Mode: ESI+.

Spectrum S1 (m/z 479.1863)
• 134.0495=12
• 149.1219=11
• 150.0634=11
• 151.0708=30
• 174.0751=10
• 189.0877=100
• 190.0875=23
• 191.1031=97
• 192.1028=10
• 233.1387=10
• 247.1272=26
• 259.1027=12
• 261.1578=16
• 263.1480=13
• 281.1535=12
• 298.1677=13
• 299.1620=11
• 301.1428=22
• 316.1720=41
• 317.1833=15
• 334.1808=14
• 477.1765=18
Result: Best ion formula, uncertain: C20H27N6O8+. This scan alone may not settle the call. Eluted at 1.7 min.

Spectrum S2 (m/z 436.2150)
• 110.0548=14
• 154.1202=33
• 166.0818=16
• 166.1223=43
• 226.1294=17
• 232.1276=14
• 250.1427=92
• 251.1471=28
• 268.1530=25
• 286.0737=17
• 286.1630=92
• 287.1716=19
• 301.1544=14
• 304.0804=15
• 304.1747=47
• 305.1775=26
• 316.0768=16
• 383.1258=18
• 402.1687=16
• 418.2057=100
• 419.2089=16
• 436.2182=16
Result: Unknown. Eluted at 1.5 min.

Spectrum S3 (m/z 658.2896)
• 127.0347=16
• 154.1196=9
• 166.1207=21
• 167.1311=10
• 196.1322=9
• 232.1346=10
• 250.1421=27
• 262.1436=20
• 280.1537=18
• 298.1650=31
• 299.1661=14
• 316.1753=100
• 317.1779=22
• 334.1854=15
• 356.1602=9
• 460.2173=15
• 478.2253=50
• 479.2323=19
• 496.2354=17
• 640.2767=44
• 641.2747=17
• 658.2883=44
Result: Mass differences fit H2O to 640.2767, C6H10O5 to 496.2354, C6H12O6 to 478.2253, C12H20O10 to 334.1854. Likely formula C27H47NO17 ([M+H]+, ion C27H48NO17+). Eluted at 1.2 min.

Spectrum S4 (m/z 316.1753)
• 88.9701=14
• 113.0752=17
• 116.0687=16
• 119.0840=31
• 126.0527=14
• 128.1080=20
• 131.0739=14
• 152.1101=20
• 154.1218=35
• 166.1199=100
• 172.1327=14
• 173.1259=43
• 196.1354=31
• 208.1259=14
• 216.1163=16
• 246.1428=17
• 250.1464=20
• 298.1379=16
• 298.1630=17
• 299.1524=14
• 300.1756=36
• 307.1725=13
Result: Mass differences fit C6H10O5 to 154.1218. Best ion formula, uncertain: C15H26NO6+. This ion alone may not settle the call. Some main peaks are unassigned, so the spectrum may be mixed. Eluted at 1.5 min.

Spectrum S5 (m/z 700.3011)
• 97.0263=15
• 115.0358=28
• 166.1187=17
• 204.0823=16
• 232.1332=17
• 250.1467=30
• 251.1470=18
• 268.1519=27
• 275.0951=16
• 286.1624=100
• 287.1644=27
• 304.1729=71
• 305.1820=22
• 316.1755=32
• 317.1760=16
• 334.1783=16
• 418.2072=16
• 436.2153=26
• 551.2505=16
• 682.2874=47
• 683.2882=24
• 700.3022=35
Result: Mass differences fit H2O to 682.2874. Candidate ion formulas, none certain: C37H45F3N3O5S+ (score 0.88, explains 95%); C37H47N3NaO7S+ (score 0.12, explains 95%). If right, neutral C37H44F3N3O5S, [M+H]+. If C37H45F3N3O5S+: fragment formulas: 682.2874 C37H43F3N3O4S+, 316.1755 C13H28F2NO3S+, 250.1467 C11H24NO3S+, 166.1187 C5H16N3O3+. Eluted at 2.3 min.

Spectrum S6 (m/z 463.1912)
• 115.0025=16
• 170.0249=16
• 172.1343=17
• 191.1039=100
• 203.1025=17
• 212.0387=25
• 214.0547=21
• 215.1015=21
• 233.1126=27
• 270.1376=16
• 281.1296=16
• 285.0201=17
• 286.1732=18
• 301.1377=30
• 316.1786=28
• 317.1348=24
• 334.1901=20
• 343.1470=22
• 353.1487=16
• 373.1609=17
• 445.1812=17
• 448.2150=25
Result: Mass differences fit H2O to 445.1812, C6H10O4 to 317.1348, C6H10O5 to 301.1377. Low-mass fragments fit 115.0025 C4H3O4+. Eluted at 1.3 min.

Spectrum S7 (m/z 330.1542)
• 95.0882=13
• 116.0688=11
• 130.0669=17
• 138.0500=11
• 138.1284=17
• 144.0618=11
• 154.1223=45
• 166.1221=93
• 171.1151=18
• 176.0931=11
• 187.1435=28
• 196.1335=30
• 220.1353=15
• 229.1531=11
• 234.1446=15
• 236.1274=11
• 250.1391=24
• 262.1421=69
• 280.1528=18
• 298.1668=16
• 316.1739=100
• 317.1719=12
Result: Mass differences fit C6H8O6 to 154.1223. Low-mass fragments fit 154.1223 C9H16NO+. Eluted at 1.7 min.

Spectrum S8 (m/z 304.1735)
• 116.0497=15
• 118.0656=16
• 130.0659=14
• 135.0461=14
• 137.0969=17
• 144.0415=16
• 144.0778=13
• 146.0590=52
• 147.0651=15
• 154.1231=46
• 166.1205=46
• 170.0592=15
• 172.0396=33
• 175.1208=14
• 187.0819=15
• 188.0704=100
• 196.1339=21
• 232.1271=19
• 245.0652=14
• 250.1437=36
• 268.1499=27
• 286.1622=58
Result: Mass differences fit H2O to 286.1622. Low-mass fragments fit 154.1231 C9H16NO+, 118.0656 C8H8N+, 116.0497 C8H6N+. Eluted at 2.0 min.

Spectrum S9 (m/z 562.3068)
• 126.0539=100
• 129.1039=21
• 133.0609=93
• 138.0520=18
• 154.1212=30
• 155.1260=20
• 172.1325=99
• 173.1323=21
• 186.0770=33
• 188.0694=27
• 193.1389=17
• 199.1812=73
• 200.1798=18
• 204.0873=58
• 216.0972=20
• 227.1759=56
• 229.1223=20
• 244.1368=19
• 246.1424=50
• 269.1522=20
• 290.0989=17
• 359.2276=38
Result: Mass differences fit C8H13NO5 to 359.2276. Low-mass fragments fit 173.1323 C13H17+. Eluted at 1.0 min.

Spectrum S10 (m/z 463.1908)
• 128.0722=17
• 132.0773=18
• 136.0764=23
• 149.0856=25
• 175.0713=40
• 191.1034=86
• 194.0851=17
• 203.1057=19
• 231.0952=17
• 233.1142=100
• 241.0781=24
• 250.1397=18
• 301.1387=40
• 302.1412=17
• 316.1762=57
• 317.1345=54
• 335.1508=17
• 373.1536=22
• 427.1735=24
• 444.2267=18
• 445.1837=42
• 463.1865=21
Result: Mass differences fit C6H10O5 to 301.1387. Eluted at 1.8 min.

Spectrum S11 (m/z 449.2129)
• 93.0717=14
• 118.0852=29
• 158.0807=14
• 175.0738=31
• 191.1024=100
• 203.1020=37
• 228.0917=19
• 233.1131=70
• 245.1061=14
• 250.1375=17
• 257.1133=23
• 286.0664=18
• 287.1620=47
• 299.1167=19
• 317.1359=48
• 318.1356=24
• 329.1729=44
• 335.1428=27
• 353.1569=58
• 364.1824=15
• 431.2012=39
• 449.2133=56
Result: Mass differences fit H2O to 431.2012. Main product ions: 431.2012 C20H27N6O5+, 353.1569 C14H21N6O5+, 203.1020 C8H15N2O4+, 118.0852 C5H12NO2+. Best ion formula, uncertain: C20H29N6O6+. Eluted at 1.6 min.
Candidates for C20H28N6O6 [M+H]+, with the chance of each: O=C(CNc1nc(NC2CC2)c2ncn(C3C=CC(CO)C3)c2n1)C(O)C(O)C(O)CO (in silico) 12%; Nc1nc(NC2CC2)c2ncn(C3C=CC(COC4OC(CO)C(O)C(O)C4O)C3)c2n1 (in silico) 3%; other 85%

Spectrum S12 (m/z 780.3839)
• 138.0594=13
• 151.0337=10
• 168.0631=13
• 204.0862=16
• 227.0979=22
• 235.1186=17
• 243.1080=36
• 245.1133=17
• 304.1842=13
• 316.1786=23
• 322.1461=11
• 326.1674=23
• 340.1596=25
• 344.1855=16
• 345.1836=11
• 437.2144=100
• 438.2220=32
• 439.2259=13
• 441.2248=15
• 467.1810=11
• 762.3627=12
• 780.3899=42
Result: No confident match or formula. Eluted at 2.2 min.

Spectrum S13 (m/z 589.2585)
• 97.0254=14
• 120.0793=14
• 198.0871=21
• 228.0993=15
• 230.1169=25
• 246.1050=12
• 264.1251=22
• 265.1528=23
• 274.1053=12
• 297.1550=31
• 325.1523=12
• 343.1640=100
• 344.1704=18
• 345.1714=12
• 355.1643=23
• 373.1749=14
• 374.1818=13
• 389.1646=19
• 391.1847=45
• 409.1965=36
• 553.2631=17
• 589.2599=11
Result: Mass differences fit C6H12O6 to 409.1965, C12H20O10 to 265.1528. Eluted at 1.6 min.

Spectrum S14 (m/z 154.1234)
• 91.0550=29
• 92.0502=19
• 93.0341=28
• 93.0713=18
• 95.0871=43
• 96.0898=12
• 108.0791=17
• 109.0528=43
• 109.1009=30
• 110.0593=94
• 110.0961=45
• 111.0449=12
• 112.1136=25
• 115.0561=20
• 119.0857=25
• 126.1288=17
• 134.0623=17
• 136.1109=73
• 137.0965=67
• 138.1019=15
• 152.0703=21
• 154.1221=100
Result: Mass differences fit NH3 to 137.0965, H2O + NH3 to 119.0857, C2H2O to 112.1136, CH3NO to 109.1009. Best ion formula, uncertain: C9H16NO+. This scan alone may not settle the call. Eluted at 0.9 min.

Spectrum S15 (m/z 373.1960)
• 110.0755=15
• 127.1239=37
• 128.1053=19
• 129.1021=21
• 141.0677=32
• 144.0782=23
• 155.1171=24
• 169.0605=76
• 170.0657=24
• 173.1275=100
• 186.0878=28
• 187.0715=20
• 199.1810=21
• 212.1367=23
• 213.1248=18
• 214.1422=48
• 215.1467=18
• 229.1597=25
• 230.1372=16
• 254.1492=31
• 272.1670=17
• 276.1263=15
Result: Low-mass fragments fit 169.0605 C7H9N2O3+, 129.1021 C6H13N2O+. Eluted at 1.4 min.

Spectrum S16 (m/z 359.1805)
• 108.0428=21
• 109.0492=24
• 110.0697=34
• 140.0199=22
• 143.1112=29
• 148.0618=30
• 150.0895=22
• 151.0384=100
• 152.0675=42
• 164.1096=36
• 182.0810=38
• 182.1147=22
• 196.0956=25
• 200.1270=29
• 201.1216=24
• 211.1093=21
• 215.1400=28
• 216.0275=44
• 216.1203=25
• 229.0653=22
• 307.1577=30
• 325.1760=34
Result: Best ion formula, uncertain: C16H27N2O7+. This ion alone may not settle the call. Eluted at 0.7 min.

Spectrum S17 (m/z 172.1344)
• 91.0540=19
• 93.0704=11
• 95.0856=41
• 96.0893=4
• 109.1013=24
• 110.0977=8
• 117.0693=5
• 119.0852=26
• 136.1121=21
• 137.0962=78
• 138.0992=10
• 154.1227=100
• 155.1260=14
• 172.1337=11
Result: Mass differences fit H2O to 154.1227, H2O + NH3 to 137.0962, 2 H2O to 136.1121. Tentatively gabapentin, NCC1(CC(=O)O)CCCCC1 (C9H17NO2, [M+H]+). Eluted at 0.9 min.
Candidates for C9H17NO2 [M+H]+, with the chance of each: gabapentin, NCC1(CC(=O)O)CCCCC1 52%; other 48%

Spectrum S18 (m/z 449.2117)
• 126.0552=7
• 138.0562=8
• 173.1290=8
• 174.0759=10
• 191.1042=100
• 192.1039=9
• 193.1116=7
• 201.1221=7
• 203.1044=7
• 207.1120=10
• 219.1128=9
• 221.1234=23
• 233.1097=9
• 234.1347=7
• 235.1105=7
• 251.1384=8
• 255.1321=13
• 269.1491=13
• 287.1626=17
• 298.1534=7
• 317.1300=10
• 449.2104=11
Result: Mass differences fit C6H12O6 to 269.1491. Low-mass fragments fit 126.0552 C6H8NO2+. Eluted at 2.3 min.

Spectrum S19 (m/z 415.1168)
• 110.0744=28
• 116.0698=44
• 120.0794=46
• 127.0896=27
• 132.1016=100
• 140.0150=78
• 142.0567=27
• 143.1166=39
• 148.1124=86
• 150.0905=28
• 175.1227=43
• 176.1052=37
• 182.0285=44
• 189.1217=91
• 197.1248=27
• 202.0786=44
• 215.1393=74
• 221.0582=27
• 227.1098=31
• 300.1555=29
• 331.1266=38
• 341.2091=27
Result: Best ion formula, uncertain: C17H23N2O8S+. This ion alone may not settle the call. Eluted at 0.6 min.

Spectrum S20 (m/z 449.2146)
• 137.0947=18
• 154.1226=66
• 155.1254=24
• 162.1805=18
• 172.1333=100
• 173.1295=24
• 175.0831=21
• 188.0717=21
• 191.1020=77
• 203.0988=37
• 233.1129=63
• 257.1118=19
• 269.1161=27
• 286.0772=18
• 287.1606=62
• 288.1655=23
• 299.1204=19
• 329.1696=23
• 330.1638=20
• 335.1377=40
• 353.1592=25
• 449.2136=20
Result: Mass differences fit C6H10O5 to 287.1606. Low-mass fragments fit 172.1333 C9H18NO2+, 154.1226 C9H16NO+. Eluted at 1.1 min.

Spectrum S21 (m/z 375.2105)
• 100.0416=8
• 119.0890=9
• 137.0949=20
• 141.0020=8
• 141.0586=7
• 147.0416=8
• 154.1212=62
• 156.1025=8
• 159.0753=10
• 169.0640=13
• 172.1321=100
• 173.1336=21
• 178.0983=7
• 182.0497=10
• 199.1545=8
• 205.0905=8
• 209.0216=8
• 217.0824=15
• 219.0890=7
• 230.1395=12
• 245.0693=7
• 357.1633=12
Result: Mass differences fit C8H13NO5 to 172.1321. Low-mass fragments fit 159.0753 C6H11N2O3+. Eluted at 1.1 min.

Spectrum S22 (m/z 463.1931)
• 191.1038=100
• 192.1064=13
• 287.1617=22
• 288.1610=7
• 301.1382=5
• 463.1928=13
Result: Mass differences fit C6H8O6 to 287.1617. Tentatively abacavir 5'-glucuronide, Nc1nc(NC2CC2)c2ncn(C3C=CC(COC4OC(C(=O)O)C(O)C(O)C4O)C3)c2n1 or a related isomer (C20H26N6O7, [M+H]+). Eluted at 2.3 min.
Candidates for C20H26N6O7 [M+H]+, with the chance of each: abacavir 5'-glucuronide, Nc1nc(NC2CC2)c2ncn(C3C=CC(COC4OC(C(=O)O)C(O)C(O)C4O)C3)c2n1 66%; O=C(O)C1OC(Nc2nc(NC3CC3)c3ncn(C4C=CC(CO)C4)c3n2)C(O)C(O)C1O 3%; other 31%

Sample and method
Organisms in the study include: Homo sapiens, Rattus norvegicus
Instrument: maXis
Preparation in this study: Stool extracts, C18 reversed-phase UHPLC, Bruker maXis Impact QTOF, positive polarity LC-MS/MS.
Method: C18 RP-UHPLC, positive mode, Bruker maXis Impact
Material: stool
Project: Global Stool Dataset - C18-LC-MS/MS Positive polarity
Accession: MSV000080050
